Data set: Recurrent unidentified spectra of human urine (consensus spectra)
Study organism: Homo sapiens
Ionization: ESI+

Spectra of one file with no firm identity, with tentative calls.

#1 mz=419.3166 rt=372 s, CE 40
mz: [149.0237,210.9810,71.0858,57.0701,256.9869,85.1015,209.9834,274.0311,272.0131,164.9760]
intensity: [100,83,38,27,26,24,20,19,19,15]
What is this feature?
Ion formula probably C26H43O4+. Much of the strong signal is not assigned to this ion.

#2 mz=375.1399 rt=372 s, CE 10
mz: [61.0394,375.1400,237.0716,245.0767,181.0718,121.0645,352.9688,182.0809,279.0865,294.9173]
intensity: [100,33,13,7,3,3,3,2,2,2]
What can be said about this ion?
Tentatively COc1cc(NC(C)=O)ccc1OC1OC(C(=O)O)C(O)C(O)C1O or a related isomer (C15H19NO9, [M+NH4]+). This scan alone may not settle the call.
Candidates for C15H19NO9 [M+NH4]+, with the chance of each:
  COc1cc(NC(C)=O)ccc1OC1OC(C(=O)O)C(O)C(O)C1O 57%
  COc1ccc(NC(C)=O)cc1OC1OC(C(=O)O)C(O)C(O)C1O (in silico) 5%
  other 38%
Fragment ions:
  m/z 237.0716 C7H13N2O7+
  m/z 245.0767 C9H13N2O6+
  m/z 375.1400 C15H23N2O9+ precursor

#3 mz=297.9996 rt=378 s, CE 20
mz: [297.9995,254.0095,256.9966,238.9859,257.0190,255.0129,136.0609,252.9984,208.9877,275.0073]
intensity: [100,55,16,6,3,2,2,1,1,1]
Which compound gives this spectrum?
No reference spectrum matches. Candidate ion formulas, none certain: C6H10N3O7P2+ (score 0.65, explains 61%); C9H9NNaO7S+ (score 0.33, explains 55%). If right, neutral C6H9N3O7P2, [M+H]+. Neutral losses: CO2 to 254.0095.

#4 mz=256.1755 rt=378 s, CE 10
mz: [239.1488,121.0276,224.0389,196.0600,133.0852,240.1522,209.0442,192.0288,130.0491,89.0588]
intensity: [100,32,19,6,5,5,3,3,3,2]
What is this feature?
Ion formula probably C10H26NO6+. Another ion of the same compound would help confirm this.
Fragment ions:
  m/z 133.0852 C6H13O3+
  m/z 239.1488 C10H23O6+ loss of NH3

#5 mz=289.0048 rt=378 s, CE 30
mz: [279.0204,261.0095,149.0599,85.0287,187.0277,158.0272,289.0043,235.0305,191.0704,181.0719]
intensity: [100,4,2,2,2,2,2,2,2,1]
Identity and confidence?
The ion is C11H10KN2O3S+. Another ion of the same compound would help confirm this. Much of the strong signal is not assigned to this ion.

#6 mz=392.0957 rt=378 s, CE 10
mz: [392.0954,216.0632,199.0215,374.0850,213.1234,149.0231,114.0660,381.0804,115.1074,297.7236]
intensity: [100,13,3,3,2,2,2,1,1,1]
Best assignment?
Ion formula probably C16H19NNaO9+.
Fragment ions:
  m/z 149.0231 C8H5O3+
  m/z 199.0215 C6H8NaO6+
  m/z 216.0632 C10H11NNaO3+
  m/z 374.0850 C16H17NNaO8+ loss of H2O
  m/z 392.0954 C16H19NNaO9+ precursor

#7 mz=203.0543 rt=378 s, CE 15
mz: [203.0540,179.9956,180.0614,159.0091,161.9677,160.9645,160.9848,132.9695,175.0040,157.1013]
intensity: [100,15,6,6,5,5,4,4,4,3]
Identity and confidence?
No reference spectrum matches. No formula scored well.

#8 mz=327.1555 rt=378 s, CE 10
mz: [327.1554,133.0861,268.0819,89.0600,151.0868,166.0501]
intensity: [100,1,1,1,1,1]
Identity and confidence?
Ion C15H23N2O6+, likely [M+H]+ of C15H22N2O6; structure open.
Fragment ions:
  m/z 89.0600 C4H9O2+
  m/z 133.0861 C6H13O3+
  m/z 151.0868 C8H11N2O+
  m/z 166.0501 C8H8NO3+
  m/z 268.0819 C12H14NO6+ loss of C3H9N
  m/z 327.1554 C15H23N2O6+ precursor

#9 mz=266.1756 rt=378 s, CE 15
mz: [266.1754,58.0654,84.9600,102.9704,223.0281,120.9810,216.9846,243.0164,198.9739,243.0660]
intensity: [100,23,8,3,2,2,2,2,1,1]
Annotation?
Ion formula probably C15H24NO3+.
Fragment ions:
  m/z 58.0654 C3H8N+
  m/z 266.1754 C15H24NO3+ precursor

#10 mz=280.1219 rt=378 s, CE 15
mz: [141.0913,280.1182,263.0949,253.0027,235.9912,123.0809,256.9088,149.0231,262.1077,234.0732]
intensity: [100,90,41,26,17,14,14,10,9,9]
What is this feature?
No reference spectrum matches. Candidate ion formulas, none certain: C11H22NO5S+ (score 0.76, explains 40%). If right, neutral C11H21NO5S, [M+H]+. Under C11H22NO5S+: fragments: 263.0949 C11H19O5S+, 149.0231 C8H5O3+, 141.0913 C8H13O2+, 123.0809 C8H11O+. Neutral losses: NH3 to 263.0949.

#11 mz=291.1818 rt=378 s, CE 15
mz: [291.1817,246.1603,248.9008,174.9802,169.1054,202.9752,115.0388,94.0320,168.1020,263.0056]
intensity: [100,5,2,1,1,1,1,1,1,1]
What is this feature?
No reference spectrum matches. No formula scored well. Neutral losses: CH3NO to 246.1603. By mass alone: 115.0388 C5H7O3+.

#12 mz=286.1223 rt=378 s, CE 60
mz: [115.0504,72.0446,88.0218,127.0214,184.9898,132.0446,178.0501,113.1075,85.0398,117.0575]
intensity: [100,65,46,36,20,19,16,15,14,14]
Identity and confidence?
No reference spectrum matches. Candidate ion formulas, none certain: C12H20N3O3S+ (score 0.69, explains 96%). If right, neutral C12H19N3O3S, [M+H]+. Under C12H20N3O3S+: assigned ions: 178.0501 C9H8NO3+, 132.0446 C8H6NO+, 127.0214 C6H7OS+, 115.0504 C4H7N2O2+, 113.1075 C6H13N2+, 88.0218 C3H6NS+, 85.0398 C3H5N2O+, 72.0446 C3H6NO+.

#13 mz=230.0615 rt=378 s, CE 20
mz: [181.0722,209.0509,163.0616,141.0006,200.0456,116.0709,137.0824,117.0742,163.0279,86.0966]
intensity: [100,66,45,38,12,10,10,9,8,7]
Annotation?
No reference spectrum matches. No formula scored well. By mass alone: 116.0709 C5H10NO2+.

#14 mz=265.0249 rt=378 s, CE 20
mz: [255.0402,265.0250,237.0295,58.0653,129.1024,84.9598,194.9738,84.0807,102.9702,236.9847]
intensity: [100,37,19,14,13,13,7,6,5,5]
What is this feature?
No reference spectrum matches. No formula scored well. Neutral losses: CO to 237.0295. By mass alone: 58.0653 C3H8N+.

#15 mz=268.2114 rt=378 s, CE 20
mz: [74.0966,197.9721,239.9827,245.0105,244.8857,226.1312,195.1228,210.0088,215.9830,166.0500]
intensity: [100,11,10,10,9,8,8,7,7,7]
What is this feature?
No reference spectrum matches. No formula scored well. By mass alone: 74.0966 C4H12N+.

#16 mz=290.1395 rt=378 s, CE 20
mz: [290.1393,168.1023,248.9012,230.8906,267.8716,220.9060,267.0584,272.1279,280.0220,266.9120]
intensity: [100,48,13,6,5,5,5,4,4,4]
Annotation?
Tentatively Benzoylecgonine, CN1C2CCC1C(C(=O)O)C(OC(=O)c1ccccc1)C2 or a related isomer (C16H19NO4, [M+H]+). Likely class: Benzene and substituted derivatives.
Candidates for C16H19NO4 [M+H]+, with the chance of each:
  Benzoylecgonine, CN1C2CCC1C(C(=O)O)C(OC(=O)c1ccccc1)C2 32%
  Norcocaine, COC(=O)C1C2CCC(CC1OC(=O)c1ccccc1)N2 8%
  other 60%
Fragment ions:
  m/z 168.1023 C9H14NO2+
  m/z 272.1279 C16H18NO3+ loss of H2O
  m/z 290.1393 C16H20NO4+ precursor

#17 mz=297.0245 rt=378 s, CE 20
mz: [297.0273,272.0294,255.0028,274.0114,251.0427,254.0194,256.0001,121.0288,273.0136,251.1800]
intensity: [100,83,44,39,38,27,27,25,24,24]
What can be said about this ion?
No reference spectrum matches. No formula scored well. Neutral losses: HNCO to 254.0194.

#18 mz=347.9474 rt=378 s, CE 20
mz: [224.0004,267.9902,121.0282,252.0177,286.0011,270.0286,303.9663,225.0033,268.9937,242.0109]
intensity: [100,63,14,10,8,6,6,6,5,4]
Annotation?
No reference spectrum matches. No formula scored well. Neutral losses: SO3 to 267.9902. By mass alone: 121.0282 C7H5O2+.

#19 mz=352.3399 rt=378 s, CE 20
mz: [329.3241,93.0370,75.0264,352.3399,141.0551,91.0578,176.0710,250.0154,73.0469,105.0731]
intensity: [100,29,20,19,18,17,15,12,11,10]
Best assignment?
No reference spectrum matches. No formula scored well. By mass alone: 141.0551 C7H9O3+.

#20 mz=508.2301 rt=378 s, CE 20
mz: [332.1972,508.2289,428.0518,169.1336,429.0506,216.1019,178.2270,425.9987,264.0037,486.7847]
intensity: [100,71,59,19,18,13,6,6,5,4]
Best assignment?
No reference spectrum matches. No formula scored well. Neutral losses: C6H8O6 to 332.1972. By mass alone: 169.1336 C9H17N2O+.

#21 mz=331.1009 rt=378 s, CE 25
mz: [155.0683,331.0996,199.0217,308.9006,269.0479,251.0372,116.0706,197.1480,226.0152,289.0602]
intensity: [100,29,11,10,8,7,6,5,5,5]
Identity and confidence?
Ion C12H20NaO9+, likely [M+Na]+ of C12H20O9; structure open. This scan alone may not settle the call.
Fragment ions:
  m/z 155.0683 C6H12NaO3+
  m/z 199.0217 C6H8NaO6+
  m/z 251.0372 C6H12NaO9+ loss of C6H8
  m/z 331.0996 C12H20NaO9+ precursor

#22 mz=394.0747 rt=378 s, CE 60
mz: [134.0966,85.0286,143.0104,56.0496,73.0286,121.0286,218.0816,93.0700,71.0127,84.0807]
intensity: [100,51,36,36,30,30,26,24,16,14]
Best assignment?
Ion C15H17NNaO10+, likely [M+Na]+ of C15H17NO10; structure open.
Candidates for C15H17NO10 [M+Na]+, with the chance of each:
  O=C(O)CNC(=O)c1ccccc1OC1OC(C(=O)O)C(O)C(O)C1O 10%
  other 90%
Fragment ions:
  m/z 56.0496 C3H6N+
  m/z 71.0127 C3H3O2+
  m/z 73.0286 C3H5O2+
  m/z 84.0807 C5H10N+
  m/z 85.0286 C4H5O2+
  m/z 93.0700 C7H9+
  m/z 121.0286 C7H5O2+
  m/z 134.0966 C9H12N+
  m/z 143.0104 C7H4NaO2+
  m/z 218.0816 C12H12NO3+

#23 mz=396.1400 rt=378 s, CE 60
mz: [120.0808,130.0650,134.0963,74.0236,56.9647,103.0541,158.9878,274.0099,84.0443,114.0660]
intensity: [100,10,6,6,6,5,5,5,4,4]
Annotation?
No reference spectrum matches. No formula scored well. By mass alone: 134.0963 C9H12N+, 130.0650 C9H8N+, 120.0808 C8H10N+, 74.0236 C2H4NO2+. Often a marker: 120.0808 (phenylalanine immonium); isomers are possible.

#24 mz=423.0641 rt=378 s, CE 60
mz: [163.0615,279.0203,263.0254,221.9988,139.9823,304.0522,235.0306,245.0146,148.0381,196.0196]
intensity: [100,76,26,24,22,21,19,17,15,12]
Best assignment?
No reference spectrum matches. No formula scored well.

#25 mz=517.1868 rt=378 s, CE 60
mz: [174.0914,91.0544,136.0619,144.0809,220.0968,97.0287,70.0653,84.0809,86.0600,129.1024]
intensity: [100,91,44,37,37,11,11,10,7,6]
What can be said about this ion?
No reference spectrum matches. Candidate ion formulas, none certain: C23H29N6O6S+ (score 0.21, explains 100%). By mass alone: 144.0809 C10H10N+, 136.0619 C5H6N5+, 129.1024 C6H13N2O+, 97.0287 C5H5O2+, 91.0544 C7H7+, 86.0600 C4H8NO+, 84.0809 C5H10N+, 70.0653 C4H8N+. Often a marker: 136.0619 (protonated adenine), 91.0544 (benzyl or tropylium); isomers are possible.

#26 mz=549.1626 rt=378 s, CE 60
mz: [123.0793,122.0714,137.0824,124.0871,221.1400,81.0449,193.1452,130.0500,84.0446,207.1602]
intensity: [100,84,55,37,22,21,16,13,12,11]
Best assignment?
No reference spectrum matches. Candidate ion formulas, none certain: C27H25N4O9+ (score 0.11, explains 94%). By mass alone: 137.0824 C6H9N4+, 130.0500 C5H8NO3+, 124.0871 C6H10N3+, 122.0714 C6H8N3+, 84.0446 C4H6NO+, 81.0449 C4H5N2+.

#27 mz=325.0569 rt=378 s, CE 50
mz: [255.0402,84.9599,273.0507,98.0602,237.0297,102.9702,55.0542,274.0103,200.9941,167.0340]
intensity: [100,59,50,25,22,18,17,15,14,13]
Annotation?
Reads as calcium adduct ion (CaC11H18O7Na+).

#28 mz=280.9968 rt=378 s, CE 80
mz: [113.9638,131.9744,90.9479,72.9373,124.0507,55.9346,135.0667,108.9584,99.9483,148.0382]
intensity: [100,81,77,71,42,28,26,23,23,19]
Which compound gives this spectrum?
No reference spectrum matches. No formula scored well.

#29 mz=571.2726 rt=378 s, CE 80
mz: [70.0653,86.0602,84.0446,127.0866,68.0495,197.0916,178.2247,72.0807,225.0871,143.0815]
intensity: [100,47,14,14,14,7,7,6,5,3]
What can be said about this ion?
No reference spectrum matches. Candidate ion formulas, none certain: C24H39N6O10+ (score 0.22, explains 78%). By mass alone: 127.0866 C6H11N2O+, 86.0602 C4H8NO+, 84.0446 C4H6NO+, 72.0807 C4H10N+, 70.0653 C4H8N+, 68.0495 C4H6N+. Often a marker: 70.0653 (proline immonium); isomers are possible.

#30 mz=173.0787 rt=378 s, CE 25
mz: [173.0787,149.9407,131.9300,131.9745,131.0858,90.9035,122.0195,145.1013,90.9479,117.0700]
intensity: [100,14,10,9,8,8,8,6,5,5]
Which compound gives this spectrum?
Ion formula probably C6H14NaO4+. The call may need more than this one scan.

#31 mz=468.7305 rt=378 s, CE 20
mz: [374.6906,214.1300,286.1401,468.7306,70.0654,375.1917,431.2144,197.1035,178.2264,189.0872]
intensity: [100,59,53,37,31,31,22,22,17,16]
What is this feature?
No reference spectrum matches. No formula scored well. By mass alone: 70.0654 C4H8N+. Often a marker: 70.0654 (proline immonium); isomers are possible.

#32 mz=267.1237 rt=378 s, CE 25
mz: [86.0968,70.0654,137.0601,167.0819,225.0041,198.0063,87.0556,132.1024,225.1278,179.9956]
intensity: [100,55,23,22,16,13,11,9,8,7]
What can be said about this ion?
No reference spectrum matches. No formula scored well. By mass alone: 137.0601 C8H9O2+, 132.1024 C6H14NO2+, 87.0556 C3H7N2O+, 86.0968 C5H12N+, 70.0654 C4H8N+. Often a marker: 86.0968 (leucine or isoleucine immonium), 70.0654 (proline immonium); isomers are possible.

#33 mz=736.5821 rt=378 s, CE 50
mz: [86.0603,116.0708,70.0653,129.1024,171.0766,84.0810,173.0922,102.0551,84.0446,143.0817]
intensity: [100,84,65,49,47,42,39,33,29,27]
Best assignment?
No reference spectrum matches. No formula scored well. By mass alone: 173.0922 C7H13N2O3+, 171.0766 C7H11N2O3+, 143.0817 C6H11N2O2+, 129.1024 C6H13N2O+, 116.0708 C5H10NO2+, 102.0551 C4H8NO2+, 86.0603 C4H8NO+, 84.0810 C5H10N+, 84.0446 C4H6NO+, 70.0653 C4H8N+. Often a marker: 84.0810 (lysine or pipecolate immonium), 84.0446 (glutamate or glutamine fragment), 70.0653 (proline immonium); isomers are possible.

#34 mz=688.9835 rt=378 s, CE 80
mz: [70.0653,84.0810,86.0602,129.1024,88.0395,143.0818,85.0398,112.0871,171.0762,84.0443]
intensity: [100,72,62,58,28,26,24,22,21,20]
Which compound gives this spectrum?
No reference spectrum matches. No formula scored well. By mass alone: 171.0762 C7H11N2O3+, 143.0818 C6H11N2O2+, 129.1024 C6H13N2O+, 112.0871 C5H10N3+, 88.0395 C3H6NO2+, 86.0602 C4H8NO+, 85.0398 C3H5N2O+, 84.0810 C5H10N+, 84.0443 C4H6NO+, 70.0653 C4H8N+. Often a marker: 84.0810 (lysine or pipecolate immonium), 84.0443 (glutamate or glutamine fragment), 70.0653 (proline immonium); isomers are possible.
